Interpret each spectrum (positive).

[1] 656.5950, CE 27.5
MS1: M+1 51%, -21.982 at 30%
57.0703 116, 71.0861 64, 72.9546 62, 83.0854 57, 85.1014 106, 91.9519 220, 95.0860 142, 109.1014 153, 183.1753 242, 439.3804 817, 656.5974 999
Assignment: Low-mass fragments fit 109.1014 C8H13+, 95.0860 C7H11+, 85.1014 C6H13+, 83.0854 C6H11+, 71.0861 C5H11+, 57.0703 C4H9+. tR 16.3 min.

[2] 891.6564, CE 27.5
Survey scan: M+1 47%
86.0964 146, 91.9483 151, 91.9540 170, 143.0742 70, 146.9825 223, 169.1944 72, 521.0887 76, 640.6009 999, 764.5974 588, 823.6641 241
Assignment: Low-mass fragments fit 169.1944 C12H25+, 86.0964 C5H12N+. tR 16.3 min.

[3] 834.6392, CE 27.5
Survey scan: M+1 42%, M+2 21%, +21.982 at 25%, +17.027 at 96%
69.0704 146 C5H9+, 71.0859 171 C5H11+, 75.0312 151, 81.0707 139 C6H9+, 85.1017 138 C6H13+, 91.9522 467, 110.9669 149, 119.0863 151 C9H11+, 184.0740 999 C5H15NO4P+, 361.2758 320 C23H37O3+, 467.9141 146, 474.3761 234, 632.5328 192 C40H73O3P+•, 635.4754 145
Assignment: Ion formula C49H89NO7P+; adduct and structure open. Likely class: Glycerophospholipids. A better scan would help confirm this. Estimated probability 0.92. tR 16.3 min.

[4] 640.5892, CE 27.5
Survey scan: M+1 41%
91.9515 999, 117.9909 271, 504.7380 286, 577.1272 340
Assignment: Ion formula probably C39H78NO5+. Some main peaks are unassigned, so the spectrum may be mixed. tR 16.4 min.

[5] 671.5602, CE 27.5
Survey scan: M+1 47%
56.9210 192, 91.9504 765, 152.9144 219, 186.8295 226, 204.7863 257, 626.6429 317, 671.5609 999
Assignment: Reads as inorganic or metal-containing ion. Estimated probability 0.65. tR 16.4 min.

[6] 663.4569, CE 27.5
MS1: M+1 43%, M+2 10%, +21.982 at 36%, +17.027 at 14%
62.8950 75, 80.0181 79, 91.9533 220, 244.8468 104, 297.8533 93, 439.2026 231 C26H32O4P+, 479.7835 98, 495.2700 999 C30H40O4P+, 551.3278 393 C34H48O4P+
Assignment: [M+H]+ of C42H63O4P; probably Tris(2,4-di-tert-butylphenyl)phosphate, CC(C)(C)c1ccc(OP(=O)(Oc2ccc(C(C)(C)C)cc2C(C)(C)C)Oc2ccc(C(C)(C)C)cc2C(C)(C)C)c(C(C)(C)C)c1 or a near isomer. Estimated probability 0.85. tR 16.4 min.
Chance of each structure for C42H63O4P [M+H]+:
Tris(2,4-di-tert-butylphenyl)phosphate, CC(C)(C)c1ccc(OP(=O)(Oc2ccc(C(C)(C)C)cc2C(C)(C)C)Oc2ccc(C(C)(C)C)cc2C(C)(C)C)c(C(C)(C)C)c1 0.38
tris(3,5-ditert-butylphenyl) phosphate, CC(C)(C)c1cc(OP(=O)(Oc2cc(C(C)(C)C)cc(C(C)(C)C)c2)Oc2cc(C(C)(C)C)cc(C(C)(C)C)c2)cc(C(C)(C)C)c1 0.04
other 0.58

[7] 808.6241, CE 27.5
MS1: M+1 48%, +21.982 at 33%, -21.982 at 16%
67.0546 122 C5H7+, 81.0701 203 C6H9+, 91.9530 336, 93.0701 103 C7H9+, 95.0860 176 C7H11+, 105.0706 104 C8H9+, 119.0863 140 C9H11+, 146.9826 133, 184.0741 999 C5H15NO4P+, 203.1810 118 C15H23+, 350.3784 188 C24H48N+, 361.2742 588 C23H37O3+, 448.3577 254 C24H51NO4P+, 563.5489 99
Assignment: Ion formula probably C47H87NO7P+. Estimated probability 0.61. tR 16.4 min.

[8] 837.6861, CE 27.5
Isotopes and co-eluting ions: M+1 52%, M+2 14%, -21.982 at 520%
71.0860 41 C5H11+, 83.0858 54 C6H11+, 86.0966 317 C5H12N+, 91.9495 133, 97.1013 50 C7H13+, 146.9820 197 C2H5NaO4P+, 184.0744 108, 308.1186 37, 512.9192 40, 654.5114 59, 654.6177 999, 662.9731 34, 720.9225 41, 778.6093 365 C44H86NNaO6P+ (C3H9N lost)
Assignment: Probably SM 42:1;O2, C47H95N2O6P, as [M+Na]+. Estimated probability 0.81. tR 16.5 min.

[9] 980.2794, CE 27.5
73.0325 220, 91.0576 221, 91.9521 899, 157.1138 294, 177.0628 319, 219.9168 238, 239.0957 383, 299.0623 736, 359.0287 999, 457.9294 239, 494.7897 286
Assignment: Reads as siloxane background ion. A better scan would help confirm this. Estimated probability 0.93. tR 16.5 min.

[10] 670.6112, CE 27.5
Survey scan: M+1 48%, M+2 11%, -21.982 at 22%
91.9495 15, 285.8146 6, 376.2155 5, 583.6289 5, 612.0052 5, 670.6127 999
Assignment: Reads as inorganic or metal-containing ion. Estimated probability 0.65. tR 16.6 min.

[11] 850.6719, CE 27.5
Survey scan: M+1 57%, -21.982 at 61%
68.9475 49, 86.0967 48 C5H12N+, 88.0953 39, 91.9491 85, 91.9545 94, 146.9821 57, 162.0166 38 CH9NO6P+, 184.0740 617 C5H15NO4P+, 212.1298 48 C11H18NO3+, 295.0685 47, 425.0384 55, 850.6771 999 C50H93NO7P+ precursor
Assignment: Likely formula C50H92NO7P ([M+H]+, ion C50H93NO7P+). Estimated probability 0.82. tR 16.6 min.

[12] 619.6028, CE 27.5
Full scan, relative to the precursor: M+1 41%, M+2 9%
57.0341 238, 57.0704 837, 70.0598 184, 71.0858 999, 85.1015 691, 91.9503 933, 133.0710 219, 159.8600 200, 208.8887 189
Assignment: Low-mass fragments fit 85.1015 C6H13+, 71.0858 C5H11+, 57.0704 C4H9+, 57.0341 C3H5O+. tR 16.6 min.

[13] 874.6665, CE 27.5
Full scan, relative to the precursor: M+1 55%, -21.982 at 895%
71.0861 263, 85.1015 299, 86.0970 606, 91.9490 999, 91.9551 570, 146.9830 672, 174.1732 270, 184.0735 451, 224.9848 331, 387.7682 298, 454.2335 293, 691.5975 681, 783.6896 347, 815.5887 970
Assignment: Ion formula probably C50H94NNaO7P+. A better scan would help confirm this. tR 16.6 min.

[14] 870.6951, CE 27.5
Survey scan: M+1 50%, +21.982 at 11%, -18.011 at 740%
86.0965 35, 91.9481 40, 91.9544 80, 92.9027 24, 146.9816 31, 184.0739 999 C5H15NO4P+, 196.1143 24, 372.4600 31, 599.8640 30, 867.5844 31
Assignment: [M+H]+ of PC 42:2, C50H96NO8P. A better scan would help confirm this. Estimated probability 0.93. tR 16.6 min.

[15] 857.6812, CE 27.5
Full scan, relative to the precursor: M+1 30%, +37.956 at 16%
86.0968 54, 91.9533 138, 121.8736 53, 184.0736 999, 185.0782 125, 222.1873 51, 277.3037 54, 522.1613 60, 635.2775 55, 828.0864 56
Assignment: Ion formula probably C49H95NO8P+. tR 16.6 min.

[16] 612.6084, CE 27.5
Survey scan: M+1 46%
70.9397 42, 82.9299 35, 91.9495 113, 133.1383 46, 161.2027 49, 249.1470 45, 264.2691 999 C18H34N+
Assignment: Ion formula probably C42H78NO+. This ion alone may not settle the call. Estimated probability 0.66. tR 16.6 min.

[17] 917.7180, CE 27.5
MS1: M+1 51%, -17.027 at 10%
81.0701 61 C6H9+, 91.9500 221, 101.9688 41, 184.0749 39 C9H12O4+•, 319.2251 120 C18H32NaO3+, 346.1144 39, 513.6856 44, 515.3210 43, 599.5031 55, 621.4845 107 C39H66NaO4+, 637.4810 341, 835.3452 45, 884.6464 49, 917.7244 999 C57H98NaO7+ precursor
Assignment: Ion formula probably C57H98NaO7+. tR 16.7 min.

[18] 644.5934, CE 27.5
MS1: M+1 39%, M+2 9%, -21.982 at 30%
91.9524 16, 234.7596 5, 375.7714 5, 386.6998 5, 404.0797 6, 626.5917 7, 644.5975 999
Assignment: Reads as inorganic or metal-containing ion. Estimated probability 0.65. tR 16.7 min.

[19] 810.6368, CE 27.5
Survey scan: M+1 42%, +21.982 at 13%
57.0341 92 C3H5O+, 57.0704 219 C4H9+, 71.0859 230 C5H11+, 85.1014 198 C6H13+, 86.0967 51 C5H12N+, 91.9504 100, 99.1173 30, 113.1328 28, 184.0741 999 C5H15NO4P+, 223.9629 22, 395.0434 23, 411.3712 23, 669.6216 45 C45H81O3+, 674.0261 21
Assignment: Ion formula probably C47H89NO7P+. Likely class: Glycerophospholipids. Estimated probability 0.72. tR 16.8 min.

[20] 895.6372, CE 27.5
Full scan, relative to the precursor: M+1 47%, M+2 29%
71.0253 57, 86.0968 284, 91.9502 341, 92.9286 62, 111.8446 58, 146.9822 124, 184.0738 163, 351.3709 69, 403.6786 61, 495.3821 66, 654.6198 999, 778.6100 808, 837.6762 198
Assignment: Low-mass fragments fit 86.0968 C5H12N+, 71.0253 C2H3N2O+. tR 16.8 min.

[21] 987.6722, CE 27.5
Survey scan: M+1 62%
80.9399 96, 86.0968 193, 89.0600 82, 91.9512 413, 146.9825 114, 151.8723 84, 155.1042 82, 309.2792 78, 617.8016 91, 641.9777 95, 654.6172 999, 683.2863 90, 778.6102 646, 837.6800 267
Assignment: Low-mass fragments fit 89.0600 C4H9O2+, 86.0968 C5H12N+. Commonly read as 86.0968 (leucine or isoleucine immonium), though other structures fit. tR 16.8 min.

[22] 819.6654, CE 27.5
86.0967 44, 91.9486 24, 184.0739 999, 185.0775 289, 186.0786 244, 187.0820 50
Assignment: [M+H]+ of PC 38:0, C46H92NO8P. What was isolated is the M+1 isotope of that ion. Estimated probability 0.93. The spectrum may be mixed. tR 16.8 min.

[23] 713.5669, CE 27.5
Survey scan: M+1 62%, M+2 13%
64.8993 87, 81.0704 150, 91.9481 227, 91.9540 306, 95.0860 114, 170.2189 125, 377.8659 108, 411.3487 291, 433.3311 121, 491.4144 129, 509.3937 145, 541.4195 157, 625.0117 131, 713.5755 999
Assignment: Ion formula C43H78NaO6+; adduct and structure open. A better scan would help confirm this. tR 16.8 min.

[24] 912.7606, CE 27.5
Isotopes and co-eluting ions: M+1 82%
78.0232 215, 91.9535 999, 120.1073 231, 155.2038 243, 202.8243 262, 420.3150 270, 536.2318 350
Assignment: Ion formula probably C57H102NO7+. This ion alone may not settle the call. Some main peaks are unassigned, so the spectrum may be mixed. tR 16.8 min.

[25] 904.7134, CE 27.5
86.0967 61 C5H12N+, 91.9476 69, 91.9538 107, 120.9148 35, 159.8702 38, 184.0740 999 C5H15NO4P+, 269.1132 30, 281.9545 30, 423.4637 32, 442.2953 38, 654.6168 98, 711.8687 33, 778.6047 56, 902.9482 37
Assignment: Likely formula C54H98NO7P ([M+H]+, ion C54H99NO7P+). A better scan would help confirm this. Estimated probability 0.82. tR 16.8 min.

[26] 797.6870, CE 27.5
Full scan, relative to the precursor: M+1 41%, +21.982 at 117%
86.0968 78 C5H12N+, 91.9475 80, 91.9537 122, 104.9432 38, 123.9635 32, 184.0740 999 C5H15NO4P+, 211.1773 38, 264.2677 53 C18H34N+, 648.4992 36, 693.6628 41
Assignment: Ion formula probably C47H94N2O5P+. This ion alone may not settle the call. Estimated probability 0.67. tR 16.8 min.

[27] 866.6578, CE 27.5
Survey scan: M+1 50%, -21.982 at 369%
91.9473 386, 91.9530 792, 118.8839 191, 146.9823 828 C2H5NaO4P+, 184.0734 999, 504.4985 241, 571.7360 192, 646.4249 233, 683.6013 375
Assignment: Ion formula C48H94NNaO8P+; adduct and structure open. Likely class: Glycerophospholipids. A better scan would help confirm this. Estimated probability 0.93. tR 16.8 min.

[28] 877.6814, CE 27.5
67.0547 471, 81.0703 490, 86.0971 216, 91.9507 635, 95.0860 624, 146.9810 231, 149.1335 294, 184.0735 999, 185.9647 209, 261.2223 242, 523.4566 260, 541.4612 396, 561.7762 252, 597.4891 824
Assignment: A weak lead: PC O-44:6, C52H94NO7P, [M+H]+. What was isolated is the M+1 isotope of that ion. Estimated probability 0.64. The spectrum may be mixed. tR 16.8 min.

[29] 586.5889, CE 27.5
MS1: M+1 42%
91.9484 95, 91.9542 116, 156.1094 54, 162.0993 50, 264.2691 999 C18H34N+, 439.3473 56
Assignment: Likely formula C40H79NO3 ([M+H-2H2O]+, ion C40H76NO+). A better scan would help confirm this. Estimated probability 0.80. tR 16.8 min.

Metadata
Organism or sample type: Mus musculus
Mass spectrometer: Thermo Q Exactive Orbitrap
Treatment: dimethyl fumarate
Medium: high-fat diet
Material: blood plasma
This injection: diet: HFD; sample source: Plasma; chromatography: Reversed phase; Thermo Acclaim C30 (150 x 2.1mm,3um)
Title: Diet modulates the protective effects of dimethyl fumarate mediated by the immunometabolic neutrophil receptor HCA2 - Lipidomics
